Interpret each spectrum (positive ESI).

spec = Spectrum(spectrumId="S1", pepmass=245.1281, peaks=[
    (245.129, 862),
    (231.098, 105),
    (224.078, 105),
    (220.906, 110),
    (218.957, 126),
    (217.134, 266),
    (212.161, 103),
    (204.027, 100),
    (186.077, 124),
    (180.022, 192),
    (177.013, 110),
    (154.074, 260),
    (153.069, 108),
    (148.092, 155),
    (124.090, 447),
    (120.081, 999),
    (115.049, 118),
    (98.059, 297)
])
Mass differences fit CO to 217.134. Best ion formula, uncertain: C14H17N2O2+. Confidence 0.86. RT = 298 s.
Ranked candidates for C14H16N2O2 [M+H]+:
- 0.26 cyclo(L-Phe-D-Pro), O=C1NC(Cc2ccccc2)C(=O)N2CCCC12
- 0.74 not listed

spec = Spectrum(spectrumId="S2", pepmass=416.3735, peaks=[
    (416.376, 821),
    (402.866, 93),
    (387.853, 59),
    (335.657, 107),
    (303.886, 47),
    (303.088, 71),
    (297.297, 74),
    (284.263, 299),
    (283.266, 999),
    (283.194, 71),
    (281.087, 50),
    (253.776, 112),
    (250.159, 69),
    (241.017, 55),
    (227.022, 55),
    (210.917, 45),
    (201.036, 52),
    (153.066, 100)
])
Best ion formula, uncertain: C24H50NO4+. This scan alone may not settle the call. RT = 315 s

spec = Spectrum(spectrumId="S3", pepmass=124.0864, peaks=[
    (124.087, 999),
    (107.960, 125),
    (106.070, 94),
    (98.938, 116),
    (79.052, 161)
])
Composition C6H10N3+; not identified further. This scan alone may not settle the call. RT = 316 s

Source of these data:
Organism or sample type: Escherichia coli
Mass spectrometer: maXis 4G
Medium: tryptic soy broth
Extract: solid-phase extraction, methanol eluate
Material: culture supernatant
Project: AMG Bloom Attack
